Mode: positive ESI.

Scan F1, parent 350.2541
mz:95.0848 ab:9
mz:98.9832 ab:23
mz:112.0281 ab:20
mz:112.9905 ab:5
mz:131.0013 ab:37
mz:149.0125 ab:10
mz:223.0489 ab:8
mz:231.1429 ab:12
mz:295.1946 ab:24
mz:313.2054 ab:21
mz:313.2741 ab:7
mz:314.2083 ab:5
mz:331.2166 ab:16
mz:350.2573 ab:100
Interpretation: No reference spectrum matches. Formula: undetermined. Small ions: 95.0848 C7H11+. RT 883 s.

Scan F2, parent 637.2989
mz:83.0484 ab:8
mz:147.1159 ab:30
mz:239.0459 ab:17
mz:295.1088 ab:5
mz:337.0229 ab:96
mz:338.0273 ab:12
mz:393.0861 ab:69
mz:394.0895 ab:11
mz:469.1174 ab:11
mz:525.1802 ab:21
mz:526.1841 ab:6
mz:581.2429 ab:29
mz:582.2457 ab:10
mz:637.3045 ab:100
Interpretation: Tentative composition C33H51O8P2+. RT 954 s.
Peaks:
- 637.3045 = precursor
- 581.2429 = C29H43O8P2+
- 525.1802 = C25H35O8P2+
- 469.1174 = C21H27O8P2+
- 393.0861 = C15H23O8P2+
- 337.0229 = C11H15O8P2+
- 295.1088 = C15H20O4P+
- 239.0459 = C11H12O4P+
- 147.1159 = C11H15+
- 83.0484 = C5H7O+
Chance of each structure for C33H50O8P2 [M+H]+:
- CC(C)(C)c1ccc(OP2(=O)OCC3(CO2)COP(=O)(Oc2ccc(C(C)(C)C)cc2C(C)(C)C)OC3)c(C(C)(C)C)c1: 47%
- other: 53%

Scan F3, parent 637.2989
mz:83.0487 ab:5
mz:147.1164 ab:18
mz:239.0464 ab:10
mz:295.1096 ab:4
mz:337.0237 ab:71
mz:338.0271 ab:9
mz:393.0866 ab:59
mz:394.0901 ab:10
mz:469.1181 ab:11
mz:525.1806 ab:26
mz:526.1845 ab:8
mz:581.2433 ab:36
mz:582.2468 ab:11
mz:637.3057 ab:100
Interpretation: Tentative composition C33H51O8P2+. RT 942 s.
Peaks:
- 637.3057 = precursor
- 581.2433 = C29H43O8P2+
- 525.1806 = C25H35O8P2+
- 469.1181 = C21H27O8P2+
- 393.0866 = C15H23O8P2+
- 295.1096 = C15H20O4P+
- 239.0464 = C11H12O4P+
- 147.1164 = C11H15+
- 83.0487 = C5H7O+
Chance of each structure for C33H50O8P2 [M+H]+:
- CC(C)(C)c1ccc(OP2(=O)OCC3(CO2)COP(=O)(Oc2ccc(C(C)(C)C)cc2C(C)(C)C)OC3)c(C(C)(C)C)c1: 47%
- other: 53%

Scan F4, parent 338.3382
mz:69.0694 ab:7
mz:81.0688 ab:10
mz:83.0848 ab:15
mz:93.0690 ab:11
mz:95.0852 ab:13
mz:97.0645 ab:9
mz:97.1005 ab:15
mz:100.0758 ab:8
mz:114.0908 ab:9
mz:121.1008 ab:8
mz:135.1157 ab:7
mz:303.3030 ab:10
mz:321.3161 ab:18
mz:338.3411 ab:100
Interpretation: Likely formula C22H43NO ([M+H]+, ion C22H44NO+). Likely class: Fatty Acyls. RT 1061 s.
Peaks:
- 338.3411 = precursor
- 321.3161 = C22H41O+
- 303.3030 = C22H39+
- 135.1157 = C10H15+
- 121.1008 = C9H13+
- 114.0908 = C6H12NO+
- 100.0758 = C5H10NO+
- 97.1005 = C7H13+
- 97.0645 = C6H9O+
- 95.0852 = C7H11+
- 93.0690 = C7H9+
- 83.0848 = C6H11+
- 81.0688 = C6H9+
- 69.0694 = C5H9+

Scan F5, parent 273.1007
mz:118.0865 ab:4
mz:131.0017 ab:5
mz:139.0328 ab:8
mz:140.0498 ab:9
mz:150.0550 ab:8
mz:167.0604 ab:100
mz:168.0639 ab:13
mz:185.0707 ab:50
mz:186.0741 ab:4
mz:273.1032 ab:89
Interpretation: Tentatively phenyl(9H-pyrido[3,4-b]indol-1-yl)methanone, O=C(c1ccccc1)c1nccc2c1[nH]c1ccccc12 (C18H12N2O, [M+H]+). RT 636 s.
Peaks:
- 273.1032 = precursor
- 185.0707 = C11H9N2O+
- 167.0604 = C11H7N2+
- 140.0498 = C10H6N+
Chance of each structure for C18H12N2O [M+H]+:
- phenyl(9H-pyrido[3,4-b]indol-1-yl)methanone, O=C(c1ccccc1)c1nccc2c1[nH]c1ccccc12: 70%
- other: 30%

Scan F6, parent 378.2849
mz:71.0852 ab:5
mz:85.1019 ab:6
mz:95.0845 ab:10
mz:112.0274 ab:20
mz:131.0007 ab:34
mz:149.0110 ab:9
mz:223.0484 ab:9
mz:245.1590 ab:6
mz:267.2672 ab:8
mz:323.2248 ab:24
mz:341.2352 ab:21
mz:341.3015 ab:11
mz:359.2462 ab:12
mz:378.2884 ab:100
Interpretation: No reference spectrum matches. Formula: undetermined. Small ions: 95.0845 C7H11+, 85.1019 C6H13+, 71.0852 C5H11+. RT 974 s.

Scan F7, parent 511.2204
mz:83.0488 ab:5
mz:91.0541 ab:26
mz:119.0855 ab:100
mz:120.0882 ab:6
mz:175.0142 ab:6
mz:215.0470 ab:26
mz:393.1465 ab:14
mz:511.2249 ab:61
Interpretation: Tentative composition C29H36O6P+. This scan alone may not settle the call. RT 698 s.
Peaks:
- 511.2249 = precursor
- 215.0470 = C9H12O4P+
- 119.0855 = C9H11+
- 91.0541 = C7H7+
- 83.0488 = C5H7O+

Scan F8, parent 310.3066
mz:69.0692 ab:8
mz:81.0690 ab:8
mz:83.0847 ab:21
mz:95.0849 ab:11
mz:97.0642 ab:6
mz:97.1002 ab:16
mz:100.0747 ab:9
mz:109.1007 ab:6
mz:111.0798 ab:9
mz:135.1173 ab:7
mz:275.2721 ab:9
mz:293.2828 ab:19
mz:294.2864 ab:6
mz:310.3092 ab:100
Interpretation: Likely formula C20H39NO ([M+H]+, ion C20H40NO+). RT 978 s.
Peaks:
- 310.3092 = precursor
- 293.2828 = C20H37O+
- 275.2721 = C20H35+
- 135.1173 = C10H15+
- 111.0798 = C7H11O+
- 109.1007 = C8H13+
- 100.0747 = C5H10NO+
- 97.1002 = C7H13+
- 97.0642 = C6H9O+
- 95.0849 = C7H11+
- 83.0847 = C6H11+
- 81.0690 = C6H9+
- 69.0692 = C5H9+

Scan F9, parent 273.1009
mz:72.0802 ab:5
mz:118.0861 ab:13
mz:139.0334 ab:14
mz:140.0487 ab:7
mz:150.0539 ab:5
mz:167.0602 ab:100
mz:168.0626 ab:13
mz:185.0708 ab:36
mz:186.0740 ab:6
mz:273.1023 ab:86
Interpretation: Tentatively phenyl(9H-pyrido[3,4-b]indol-1-yl)methanone, O=C(c1ccccc1)c1nccc2c1[nH]c1ccccc12 (C18H12N2O, [M+H]+). RT 634 s.
Peaks:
- 273.1023 = precursor
- 185.0708 = C11H9N2O+
- 167.0602 = C11H7N2+
- 140.0487 = C10H6N+
Chance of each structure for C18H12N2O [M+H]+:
- phenyl(9H-pyrido[3,4-b]indol-1-yl)methanone, O=C(c1ccccc1)c1nccc2c1[nH]c1ccccc12: 69%
- other: 31%

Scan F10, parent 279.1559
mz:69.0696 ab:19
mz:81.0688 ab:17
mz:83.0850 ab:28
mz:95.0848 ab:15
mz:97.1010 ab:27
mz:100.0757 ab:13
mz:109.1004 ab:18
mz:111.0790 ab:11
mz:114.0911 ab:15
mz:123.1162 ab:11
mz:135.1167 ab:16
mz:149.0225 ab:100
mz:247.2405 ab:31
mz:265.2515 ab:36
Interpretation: Tentative composition C16H23O4+. RT 888 s.
Peaks:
- 149.0225 = C8H5O3+
- 135.1167 = C10H15+
- 123.1162 = C9H15+
- 109.1004 = C8H13+
- 97.1010 = C7H13+
- 95.0848 = C7H11+
- 83.0850 = C6H11+
- 81.0688 = C6H9+
- 69.0696 = C5H9+

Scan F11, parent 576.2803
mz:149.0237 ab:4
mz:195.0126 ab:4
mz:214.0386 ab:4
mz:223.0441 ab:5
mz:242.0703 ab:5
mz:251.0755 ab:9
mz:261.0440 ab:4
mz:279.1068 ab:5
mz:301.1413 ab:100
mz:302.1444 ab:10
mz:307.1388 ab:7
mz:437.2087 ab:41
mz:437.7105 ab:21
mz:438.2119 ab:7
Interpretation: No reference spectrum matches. Candidate ion formulas, none certain: C27H48NO8P2+ 0.08. RT 753 s.

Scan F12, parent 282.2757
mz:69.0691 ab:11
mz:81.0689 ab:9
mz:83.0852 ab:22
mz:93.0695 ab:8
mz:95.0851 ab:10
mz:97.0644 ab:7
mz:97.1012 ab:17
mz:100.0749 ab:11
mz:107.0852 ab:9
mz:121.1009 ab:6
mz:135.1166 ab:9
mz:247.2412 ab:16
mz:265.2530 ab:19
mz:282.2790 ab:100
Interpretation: Likely formula C18H35NO ([M+H]+, ion C18H36NO+). Likely class: Fatty Acyls. RT 885 s.
Peaks:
- 282.2790 = precursor
- 265.2530 = C18H33O+
- 247.2412 = C18H31+
- 135.1166 = C10H15+
- 121.1009 = C9H13+
- 107.0852 = C8H11+
- 100.0749 = C5H10NO+
- 97.1012 = C7H13+
- 97.0644 = C6H9O+
- 95.0851 = C7H11+
- 93.0695 = C7H9+
- 83.0852 = C6H11+
- 81.0689 = C6H9+
- 69.0691 = C5H9+

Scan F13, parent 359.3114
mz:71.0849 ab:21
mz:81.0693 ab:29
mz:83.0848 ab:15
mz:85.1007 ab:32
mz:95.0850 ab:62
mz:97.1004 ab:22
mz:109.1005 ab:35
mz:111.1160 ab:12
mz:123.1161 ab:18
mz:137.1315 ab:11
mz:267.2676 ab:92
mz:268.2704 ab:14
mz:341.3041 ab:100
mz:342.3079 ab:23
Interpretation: Probably MG 18:0, C21H42O4, as [M+H]+. RT 971 s.
Peaks:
- 341.3041 = C21H41O3+
- 267.2676 = C18H35O+
- 137.1315 = C10H17+
- 123.1161 = C9H15+
- 111.1160 = C8H15+
- 109.1005 = C8H13+
- 97.1004 = C7H13+
- 95.0850 = C7H11+
- 85.1007 = C6H13+
- 83.0848 = C6H11+
- 81.0693 = C6H9+
- 71.0849 = C5H11+

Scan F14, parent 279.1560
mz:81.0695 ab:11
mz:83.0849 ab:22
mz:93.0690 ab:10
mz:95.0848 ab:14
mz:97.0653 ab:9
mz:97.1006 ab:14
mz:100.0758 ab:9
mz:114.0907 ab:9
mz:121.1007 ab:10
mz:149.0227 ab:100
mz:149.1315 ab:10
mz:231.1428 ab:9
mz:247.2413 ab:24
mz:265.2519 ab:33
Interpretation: Likely formula C16H22O4 ([M+H]+, ion C16H23O4+). Likely class: Benzene and substituted derivatives. RT 887 s.
Peaks:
- 149.1315 = C11H17+
- 149.0227 = C8H5O3+
- 121.1007 = C9H13+
- 97.1006 = C7H13+
- 97.0653 = C6H9O+
- 95.0848 = C7H11+
- 93.0690 = C7H9+
- 83.0849 = C6H11+
- 81.0695 = C6H9+

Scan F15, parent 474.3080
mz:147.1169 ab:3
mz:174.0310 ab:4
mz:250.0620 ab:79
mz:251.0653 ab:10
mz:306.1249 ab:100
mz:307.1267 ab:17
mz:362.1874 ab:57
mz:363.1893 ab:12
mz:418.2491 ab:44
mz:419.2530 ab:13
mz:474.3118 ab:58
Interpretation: Tentative composition C28H45NO3P+. Likely class: Benzene and substituted derivatives. RT 978 s.
Peaks:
- 474.3118 = precursor
- 418.2491 = C24H37NO3P+
- 362.1874 = C20H29NO3P+
- 306.1249 = C16H21NO3P+
- 250.0620 = C12H13NO3P+
- 174.0310 = C6H9NO3P+
Chance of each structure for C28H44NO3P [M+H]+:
- CC(C)(C)c1ccc(OP(N)(=O)Oc2ccc(C(C)(C)C)cc2C(C)(C)C)c(C(C)(C)C)c1 (in silico): 18%
- other: 82%

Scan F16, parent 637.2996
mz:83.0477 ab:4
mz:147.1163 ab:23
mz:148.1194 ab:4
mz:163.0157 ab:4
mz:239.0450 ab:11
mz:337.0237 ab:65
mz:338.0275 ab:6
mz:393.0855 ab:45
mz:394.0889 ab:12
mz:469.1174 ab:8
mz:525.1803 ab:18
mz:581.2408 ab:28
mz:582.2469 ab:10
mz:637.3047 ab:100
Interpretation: Tentative composition C33H51O8P2+. RT 956 s.
Peaks:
- 637.3047 = precursor
- 581.2408 = C29H43O8P2+
- 525.1803 = C25H35O8P2+
- 469.1174 = C21H27O8P2+
- 393.0855 = C15H23O8P2+
- 239.0450 = C4H17O7P2+
- 163.0157 = C5H8O4P+
- 147.1163 = C11H15+
Chance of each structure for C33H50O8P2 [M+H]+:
- CC(C)(C)c1ccc(OP2(=O)OCC3(CO2)COP(=O)(Oc2ccc(C(C)(C)C)cc2C(C)(C)C)OC3)c(C(C)(C)C)c1: 47%
- other: 53%

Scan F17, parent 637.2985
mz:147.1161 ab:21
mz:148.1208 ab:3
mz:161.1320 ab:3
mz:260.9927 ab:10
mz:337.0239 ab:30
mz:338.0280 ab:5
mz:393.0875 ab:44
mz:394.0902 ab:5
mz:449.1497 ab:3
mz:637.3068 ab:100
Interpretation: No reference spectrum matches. Formula: undetermined. Small ions: 161.1320 C12H17+, 147.1161 C11H15+. RT 1010 s.

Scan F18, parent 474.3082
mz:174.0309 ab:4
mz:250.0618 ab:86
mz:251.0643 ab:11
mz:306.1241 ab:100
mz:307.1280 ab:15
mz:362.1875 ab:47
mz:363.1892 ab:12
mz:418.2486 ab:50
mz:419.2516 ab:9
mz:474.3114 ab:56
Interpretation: Tentative composition C28H45NO3P+. Likely class: Benzene and substituted derivatives. RT 977 s.
Peaks:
- 474.3114 = precursor
- 418.2486 = C24H37NO3P+
- 362.1875 = C20H29NO3P+
- 306.1241 = C16H21NO3P+
- 250.0618 = C12H13NO3P+
- 174.0309 = C6H9NO3P+
Chance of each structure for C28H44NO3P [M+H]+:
- CC(C)(C)c1ccc(OP(N)(=O)Oc2ccc(C(C)(C)C)cc2C(C)(C)C)c(C(C)(C)C)c1 (in silico): 18%
- other: 82%

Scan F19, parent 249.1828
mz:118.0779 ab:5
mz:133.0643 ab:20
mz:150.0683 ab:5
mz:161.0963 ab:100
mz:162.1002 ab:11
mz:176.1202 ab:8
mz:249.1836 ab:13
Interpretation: Likely formula C16H24O2 ([M+H]+, ion C16H25O2+). Likely class: Organooxygen compounds. RT 674 s.
Peaks:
- 249.1836 = precursor
- 161.0963 = C11H13O+
- 133.0643 = C9H9O+

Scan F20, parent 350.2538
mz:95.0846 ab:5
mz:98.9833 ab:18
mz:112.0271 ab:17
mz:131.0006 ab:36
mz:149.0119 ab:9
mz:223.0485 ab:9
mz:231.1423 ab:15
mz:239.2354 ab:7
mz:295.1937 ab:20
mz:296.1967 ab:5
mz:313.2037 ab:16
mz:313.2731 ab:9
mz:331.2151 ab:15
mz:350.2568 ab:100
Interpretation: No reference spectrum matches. Formula: undetermined. Small ions: 95.0846 C7H11+. RT 881 s.

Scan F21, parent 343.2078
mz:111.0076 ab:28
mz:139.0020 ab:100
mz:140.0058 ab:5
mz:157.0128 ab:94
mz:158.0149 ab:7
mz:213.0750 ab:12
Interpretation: [M+H]+ of C18H30O6; a weak lead is tributyl (Z)-prop-1-ene-1,2,3-tricarboxylate, CCCCOC(=O)C=C(CC(=O)OCCCC)C(=O)OCCCC or something close to it. Likely class: Carboxylic acids and derivatives. RT 863 s.
Peaks:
- 213.0750 = C10H13O5+
- 157.0128 = C6H5O5+
- 111.0076 = C5H3O3+

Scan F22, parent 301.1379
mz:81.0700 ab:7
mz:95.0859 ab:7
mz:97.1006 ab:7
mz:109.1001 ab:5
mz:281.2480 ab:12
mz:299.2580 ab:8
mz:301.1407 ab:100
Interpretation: Tentative composition C16H22NaO4+. This scan alone may not settle the call. RT 796 s.
Peaks:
- 301.1407 = precursor
- 109.1001 = C8H13+
- 97.1006 = C7H13+
- 95.0859 = C7H11+
- 81.0700 = C6H9+
Chance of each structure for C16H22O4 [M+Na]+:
- Dibutyl phthalate, CCCCOC(=O)c1ccccc1C(=O)OCCCC: 11%
- other: 89%

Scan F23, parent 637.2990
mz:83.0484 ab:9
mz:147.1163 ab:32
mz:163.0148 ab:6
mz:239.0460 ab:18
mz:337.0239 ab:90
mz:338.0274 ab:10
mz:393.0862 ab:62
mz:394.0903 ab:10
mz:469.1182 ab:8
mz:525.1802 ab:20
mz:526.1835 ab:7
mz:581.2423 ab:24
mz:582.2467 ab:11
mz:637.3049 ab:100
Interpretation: Likely formula C33H50O8P2 ([M+H]+, ion C33H51O8P2+). Likely class: Organic phosphoric acids and derivatives. RT 955 s.
Peaks:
- 637.3049 = precursor
- 581.2423 = C29H43O8P2+
- 525.1802 = C25H35O8P2+
- 469.1182 = C21H27O8P2+
- 393.0862 = C15H23O8P2+
- 239.0460 = C11H12O4P+
- 163.0148 = C5H8O4P+
- 147.1163 = C11H15+
- 83.0484 = C5H7O+
Chance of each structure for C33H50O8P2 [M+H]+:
- CC(C)(C)c1ccc(OP2(=O)OCC3(CO2)COP(=O)(Oc2ccc(C(C)(C)C)cc2C(C)(C)C)OC3)c(C(C)(C)C)c1: 48%
- other: 52%

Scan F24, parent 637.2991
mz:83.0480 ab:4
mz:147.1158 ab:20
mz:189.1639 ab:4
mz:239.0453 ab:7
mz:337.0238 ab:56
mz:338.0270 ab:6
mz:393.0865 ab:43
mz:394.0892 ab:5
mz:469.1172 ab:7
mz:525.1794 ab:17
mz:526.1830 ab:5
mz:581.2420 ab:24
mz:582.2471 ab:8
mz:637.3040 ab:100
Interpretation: Tentative composition C33H51O8P2+. RT 939 s.
Peaks:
- 637.3040 = precursor
- 581.2420 = C29H43O8P2+
- 525.1794 = C25H35O8P2+
- 469.1172 = C21H27O8P2+
- 393.0865 = C15H23O8P2+
- 189.1639 = C14H21+
- 147.1158 = C11H15+
- 83.0480 = C5H7O+
Chance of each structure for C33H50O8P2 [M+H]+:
- CC(C)(C)c1ccc(OP2(=O)OCC3(CO2)COP(=O)(Oc2ccc(C(C)(C)C)cc2C(C)(C)C)OC3)c(C(C)(C)C)c1: 47%
- other: 53%

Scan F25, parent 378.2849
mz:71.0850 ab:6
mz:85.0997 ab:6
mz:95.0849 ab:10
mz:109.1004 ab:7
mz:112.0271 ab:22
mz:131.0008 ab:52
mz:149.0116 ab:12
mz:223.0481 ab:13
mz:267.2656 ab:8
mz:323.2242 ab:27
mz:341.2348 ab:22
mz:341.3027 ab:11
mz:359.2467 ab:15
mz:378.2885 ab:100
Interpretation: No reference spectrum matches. Formula: undetermined. Small ions: 109.1004 C8H13+, 95.0849 C7H11+, 71.0850 C5H11+. RT 976 s.

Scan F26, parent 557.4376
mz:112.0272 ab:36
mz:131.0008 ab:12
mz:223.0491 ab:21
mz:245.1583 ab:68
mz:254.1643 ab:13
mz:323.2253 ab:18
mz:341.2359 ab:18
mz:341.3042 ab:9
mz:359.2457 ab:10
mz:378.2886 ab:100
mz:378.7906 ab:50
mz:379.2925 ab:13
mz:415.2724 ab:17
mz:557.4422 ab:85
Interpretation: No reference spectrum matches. Formula: undetermined. RT 972 s.

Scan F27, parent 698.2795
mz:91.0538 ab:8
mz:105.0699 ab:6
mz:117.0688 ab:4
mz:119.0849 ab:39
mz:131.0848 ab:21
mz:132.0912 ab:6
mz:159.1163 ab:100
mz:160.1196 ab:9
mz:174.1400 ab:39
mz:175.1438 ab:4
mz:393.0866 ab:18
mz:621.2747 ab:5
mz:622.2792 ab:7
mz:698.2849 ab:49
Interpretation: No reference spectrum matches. Formula: undetermined. Small ions: 159.1163 C12H15+, 131.0848 C10H11+, 119.0849 C9H11+, 105.0699 C8H9+, 91.0538 C7H7+. RT 910 s.

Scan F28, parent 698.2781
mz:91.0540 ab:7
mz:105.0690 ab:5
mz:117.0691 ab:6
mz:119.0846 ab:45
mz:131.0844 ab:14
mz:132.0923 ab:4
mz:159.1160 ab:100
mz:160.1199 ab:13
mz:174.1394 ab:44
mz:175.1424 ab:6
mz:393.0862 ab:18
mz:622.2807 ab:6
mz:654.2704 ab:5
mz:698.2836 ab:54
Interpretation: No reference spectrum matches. Formula: undetermined. Small ions: 159.1160 C12H15+, 119.0846 C9H11+, 117.0691 C9H9+, 105.0690 C8H9+, 91.0540 C7H7+. RT 911 s.

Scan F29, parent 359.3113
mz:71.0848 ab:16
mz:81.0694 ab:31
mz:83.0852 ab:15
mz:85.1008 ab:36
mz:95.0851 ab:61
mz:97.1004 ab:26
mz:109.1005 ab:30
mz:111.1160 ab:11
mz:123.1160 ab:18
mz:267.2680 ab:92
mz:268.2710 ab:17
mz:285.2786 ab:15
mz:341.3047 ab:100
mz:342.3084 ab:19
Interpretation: Probably MG 18:0, C21H42O4, as [M+H]+. RT 970 s.
Peaks:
- 341.3047 = C21H41O3+
- 285.2786 = C18H37O2+
- 267.2680 = C18H35O+
- 123.1160 = C9H15+
- 111.1160 = C8H15+
- 109.1005 = C8H13+
- 97.1004 = C7H13+
- 95.0851 = C7H11+
- 85.1008 = C6H13+
- 83.0852 = C6H11+
- 81.0694 = C6H9+
- 71.0848 = C5H11+

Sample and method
MS platform: impact
Medium: LB
Run type: medium control
Extract: ethyl acetate
Time: 48 h
Treatment: untreated control
Data set: Burkholderia trimethoprim LB
Tags: Burkholderia, Trimethoprim
Accession: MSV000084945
